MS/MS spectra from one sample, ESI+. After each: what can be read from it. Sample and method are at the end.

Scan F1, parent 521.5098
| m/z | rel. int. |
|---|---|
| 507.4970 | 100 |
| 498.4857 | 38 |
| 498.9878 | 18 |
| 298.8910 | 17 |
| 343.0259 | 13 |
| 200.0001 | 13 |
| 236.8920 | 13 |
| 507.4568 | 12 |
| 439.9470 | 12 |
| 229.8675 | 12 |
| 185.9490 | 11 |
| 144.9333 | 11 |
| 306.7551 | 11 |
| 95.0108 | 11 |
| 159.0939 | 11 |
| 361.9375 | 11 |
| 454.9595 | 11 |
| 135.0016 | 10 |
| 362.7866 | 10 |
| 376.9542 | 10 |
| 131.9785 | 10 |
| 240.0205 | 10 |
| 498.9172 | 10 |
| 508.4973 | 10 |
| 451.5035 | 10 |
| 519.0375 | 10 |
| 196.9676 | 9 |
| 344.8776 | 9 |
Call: Likely inorganic or metal-containing ion. Confidence 0.65. It comes off at 3.5 min.

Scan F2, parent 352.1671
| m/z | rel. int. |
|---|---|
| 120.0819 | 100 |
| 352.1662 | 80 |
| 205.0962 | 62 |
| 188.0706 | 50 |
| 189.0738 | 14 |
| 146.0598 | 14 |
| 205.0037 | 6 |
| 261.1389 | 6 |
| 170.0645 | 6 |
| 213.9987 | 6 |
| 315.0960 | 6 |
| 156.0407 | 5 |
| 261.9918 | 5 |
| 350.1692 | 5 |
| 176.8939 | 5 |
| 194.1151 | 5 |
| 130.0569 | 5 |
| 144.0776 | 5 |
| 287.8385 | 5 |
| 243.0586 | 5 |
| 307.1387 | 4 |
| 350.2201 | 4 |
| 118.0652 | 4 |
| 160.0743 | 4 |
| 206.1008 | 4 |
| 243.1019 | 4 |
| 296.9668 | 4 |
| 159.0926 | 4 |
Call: Ion formula C20H22N3O3+; adduct and structure open. A better scan would help confirm this. Confidence 0.97. It comes off at 3.3 min.

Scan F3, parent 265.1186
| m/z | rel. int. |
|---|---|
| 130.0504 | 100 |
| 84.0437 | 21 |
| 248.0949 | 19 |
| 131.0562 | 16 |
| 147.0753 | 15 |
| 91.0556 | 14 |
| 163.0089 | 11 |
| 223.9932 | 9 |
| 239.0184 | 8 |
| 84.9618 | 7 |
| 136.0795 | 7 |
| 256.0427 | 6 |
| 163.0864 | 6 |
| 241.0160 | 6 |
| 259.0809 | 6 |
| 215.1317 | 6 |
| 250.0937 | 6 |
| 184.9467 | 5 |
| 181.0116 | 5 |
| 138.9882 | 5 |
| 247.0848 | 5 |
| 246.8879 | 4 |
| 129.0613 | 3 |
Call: Peaks explained: 163.0864 C9H11N2O+, 130.0504 C5H8NO3+, 84.0437 C4H6NO+. Likely Phenylacetylglutamine, NC(=O)CCC(NC(=O)Cc1ccccc1)C(=O)O or a close isomer (C13H16N2O4, [M+H]+). Class: Carboxylic acids and derivatives. Confidence 0.83. It comes off at 2.5 min.
Structure candidates for C13H16N2O4 [M+H]+, most likely first: Phenylacetylglutamine, NC(=O)CCC(NC(=O)Cc1ccccc1)C(=O)O 0.33 | none of these 0.67

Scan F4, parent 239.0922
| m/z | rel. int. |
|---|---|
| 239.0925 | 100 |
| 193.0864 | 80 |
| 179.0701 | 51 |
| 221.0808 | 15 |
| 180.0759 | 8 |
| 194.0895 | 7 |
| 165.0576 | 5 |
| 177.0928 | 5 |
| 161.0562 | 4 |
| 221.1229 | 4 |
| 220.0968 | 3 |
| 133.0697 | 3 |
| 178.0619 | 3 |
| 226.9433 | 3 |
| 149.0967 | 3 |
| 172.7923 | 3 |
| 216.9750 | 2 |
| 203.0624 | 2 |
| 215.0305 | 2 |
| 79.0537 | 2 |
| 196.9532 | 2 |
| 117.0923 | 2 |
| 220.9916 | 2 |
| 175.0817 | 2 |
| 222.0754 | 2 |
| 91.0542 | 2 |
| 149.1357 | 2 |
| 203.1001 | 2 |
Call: Losses from the precursor: H2O to 221.0808, CH2O2 to 193.0864, C2H4O2 to 179.0701. Likely formula C12H14O5 ([M+H]+, ion C12H15O5+). A better scan would help confirm this. Confidence 0.90. It comes off at 3.4 min.
Structure candidates for C12H14O5 [M+H]+, most likely first: 3-carboxy-4-methyl-5-propylene-2-furanpropanoic acid, CC=Cc1oc(CCC(=O)O)c(C(=O)O)c1C 0.19 | 3,4-dimethyl-5-carboxyethyl-2-furanacrylic acid, Cc1c(C=CC(=O)O)oc(CCC(=O)O)c1C 0.04 | none of these 0.77

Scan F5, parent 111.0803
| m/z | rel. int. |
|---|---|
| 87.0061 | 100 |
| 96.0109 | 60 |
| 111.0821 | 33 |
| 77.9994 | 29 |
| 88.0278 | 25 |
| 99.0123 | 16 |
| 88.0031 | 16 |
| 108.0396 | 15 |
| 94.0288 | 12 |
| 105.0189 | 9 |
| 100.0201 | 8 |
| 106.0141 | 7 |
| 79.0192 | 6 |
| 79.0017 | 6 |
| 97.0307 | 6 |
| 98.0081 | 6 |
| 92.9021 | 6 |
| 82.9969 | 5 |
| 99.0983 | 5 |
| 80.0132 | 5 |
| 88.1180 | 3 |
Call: Ion formula probably C7H11O+. Possibly formed in the source. Some main peaks are unassigned, so the spectrum may be mixed. It comes off at 3.0 min.

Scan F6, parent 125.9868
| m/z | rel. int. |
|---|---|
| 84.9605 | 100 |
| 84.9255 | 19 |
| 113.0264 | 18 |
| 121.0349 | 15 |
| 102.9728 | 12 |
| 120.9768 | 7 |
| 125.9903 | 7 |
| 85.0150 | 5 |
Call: Probably not a sample metabolite as such: iron adduct ion, FeC3H6N2+. A better scan would help confirm this. Confidence 0.93. It comes off at 2.3 min.

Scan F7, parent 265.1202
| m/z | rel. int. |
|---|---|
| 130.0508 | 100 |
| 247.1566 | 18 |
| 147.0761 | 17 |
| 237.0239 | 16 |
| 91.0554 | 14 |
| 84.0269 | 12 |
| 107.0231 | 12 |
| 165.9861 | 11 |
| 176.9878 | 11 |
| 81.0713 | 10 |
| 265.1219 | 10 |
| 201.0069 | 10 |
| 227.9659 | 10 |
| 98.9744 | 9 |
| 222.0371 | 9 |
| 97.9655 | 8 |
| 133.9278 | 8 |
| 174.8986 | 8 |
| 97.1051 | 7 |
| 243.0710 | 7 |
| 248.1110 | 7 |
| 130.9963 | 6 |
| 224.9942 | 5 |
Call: Small ions: 147.0761 C5H11N2O3+. It comes off at 2.5 min.

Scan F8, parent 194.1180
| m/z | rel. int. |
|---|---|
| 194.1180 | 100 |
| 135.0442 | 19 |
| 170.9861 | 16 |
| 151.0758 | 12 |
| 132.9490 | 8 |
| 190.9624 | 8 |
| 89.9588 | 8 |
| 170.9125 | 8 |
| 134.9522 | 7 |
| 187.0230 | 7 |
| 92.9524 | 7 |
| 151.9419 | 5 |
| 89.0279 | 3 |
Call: Losses from the precursor: C3H9N to 135.0442. Assigned ions: 151.0758 C9H11O2+, 135.0442 C8H7O2+. Ion formula probably C11H16NO2+. It comes off at 3.0 min.

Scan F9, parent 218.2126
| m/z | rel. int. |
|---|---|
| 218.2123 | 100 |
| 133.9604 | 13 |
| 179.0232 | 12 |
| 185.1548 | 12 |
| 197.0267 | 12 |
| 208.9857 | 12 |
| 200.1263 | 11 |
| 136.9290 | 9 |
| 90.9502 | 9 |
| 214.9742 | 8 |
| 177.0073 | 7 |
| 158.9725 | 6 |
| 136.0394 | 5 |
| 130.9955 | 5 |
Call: Ion formula probably C12H28NO2+. A better scan would help confirm this. It comes off at 3.8 min.

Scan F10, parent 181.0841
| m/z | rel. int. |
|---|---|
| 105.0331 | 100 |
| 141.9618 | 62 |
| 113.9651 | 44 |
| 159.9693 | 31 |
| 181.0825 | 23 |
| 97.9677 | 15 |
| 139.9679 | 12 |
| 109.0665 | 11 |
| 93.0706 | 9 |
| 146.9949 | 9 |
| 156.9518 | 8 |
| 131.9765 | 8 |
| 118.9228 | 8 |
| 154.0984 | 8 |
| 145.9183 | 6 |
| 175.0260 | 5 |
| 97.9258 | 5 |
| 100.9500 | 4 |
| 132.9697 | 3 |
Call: Likely inorganic or metal-containing ion. A better scan would help confirm this. Confidence 0.77. It comes off at 2.4 min.

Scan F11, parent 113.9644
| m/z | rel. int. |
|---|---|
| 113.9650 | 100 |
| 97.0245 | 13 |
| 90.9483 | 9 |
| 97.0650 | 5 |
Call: Probably not a sample metabolite as such: iron adduct ion, FeC2H4NO+. A better scan would help confirm this. Confidence 0.94. It comes off at 2.3 min.

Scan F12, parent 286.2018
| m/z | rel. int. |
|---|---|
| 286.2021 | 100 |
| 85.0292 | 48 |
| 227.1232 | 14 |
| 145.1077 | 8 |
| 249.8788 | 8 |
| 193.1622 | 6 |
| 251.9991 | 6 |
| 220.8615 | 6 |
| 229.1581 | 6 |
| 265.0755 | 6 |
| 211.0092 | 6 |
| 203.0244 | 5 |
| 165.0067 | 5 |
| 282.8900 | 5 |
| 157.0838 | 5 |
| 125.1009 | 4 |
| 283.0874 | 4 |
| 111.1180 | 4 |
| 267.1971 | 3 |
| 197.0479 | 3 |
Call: Ion formula C15H28NO4+; adduct and structure open. It comes off at 3.8 min.

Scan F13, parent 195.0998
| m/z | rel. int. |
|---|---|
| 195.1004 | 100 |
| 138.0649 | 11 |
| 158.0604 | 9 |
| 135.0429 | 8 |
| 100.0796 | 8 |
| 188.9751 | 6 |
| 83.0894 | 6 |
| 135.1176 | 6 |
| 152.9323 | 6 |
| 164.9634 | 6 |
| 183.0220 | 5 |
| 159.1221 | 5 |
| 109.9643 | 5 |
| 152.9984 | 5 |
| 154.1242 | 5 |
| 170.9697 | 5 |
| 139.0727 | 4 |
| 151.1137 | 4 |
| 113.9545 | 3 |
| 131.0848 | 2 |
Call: Losses from the precursor: HCl to 159.1221, CH2O2 + H2O to 131.0848. Small ions: 131.0848 C10H11+. It comes off at 2.4 min.

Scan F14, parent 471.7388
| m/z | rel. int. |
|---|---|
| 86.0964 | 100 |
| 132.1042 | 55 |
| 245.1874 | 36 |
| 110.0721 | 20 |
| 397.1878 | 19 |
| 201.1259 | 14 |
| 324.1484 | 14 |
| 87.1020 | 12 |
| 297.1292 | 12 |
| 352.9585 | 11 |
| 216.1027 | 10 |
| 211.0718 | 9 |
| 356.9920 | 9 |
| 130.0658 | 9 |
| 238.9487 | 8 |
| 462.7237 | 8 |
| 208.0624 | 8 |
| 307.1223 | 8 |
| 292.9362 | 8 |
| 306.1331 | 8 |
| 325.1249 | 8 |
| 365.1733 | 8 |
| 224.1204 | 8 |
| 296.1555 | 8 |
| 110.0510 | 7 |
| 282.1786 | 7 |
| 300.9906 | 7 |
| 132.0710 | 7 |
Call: Small ions: 130.0658 C9H8N+, 86.0964 C5H12N+. Possible markers: 86.0964 (leucine or isoleucine immonium). It comes off at 3.5 min.

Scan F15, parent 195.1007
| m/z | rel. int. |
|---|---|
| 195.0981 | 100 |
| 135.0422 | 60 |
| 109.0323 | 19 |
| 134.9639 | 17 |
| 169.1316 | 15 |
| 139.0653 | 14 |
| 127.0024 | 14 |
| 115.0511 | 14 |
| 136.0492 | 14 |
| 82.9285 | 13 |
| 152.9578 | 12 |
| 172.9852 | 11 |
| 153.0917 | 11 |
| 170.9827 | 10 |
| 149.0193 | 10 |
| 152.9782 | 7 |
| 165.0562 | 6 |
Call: Small ions: 153.0917 C9H13O2+. It comes off at 2.4 min.

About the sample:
Sample origin: Homo sapiens
Mass spectrometer: maXis 4G
Study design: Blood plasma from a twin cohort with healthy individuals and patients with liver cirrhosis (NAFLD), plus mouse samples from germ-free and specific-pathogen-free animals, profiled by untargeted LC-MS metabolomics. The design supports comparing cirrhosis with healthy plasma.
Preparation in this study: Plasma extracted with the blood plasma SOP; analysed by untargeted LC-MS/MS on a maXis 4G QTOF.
Material: blood plasma
Clinical group: healthy
Title: Nobel twin study blood plasma
Repository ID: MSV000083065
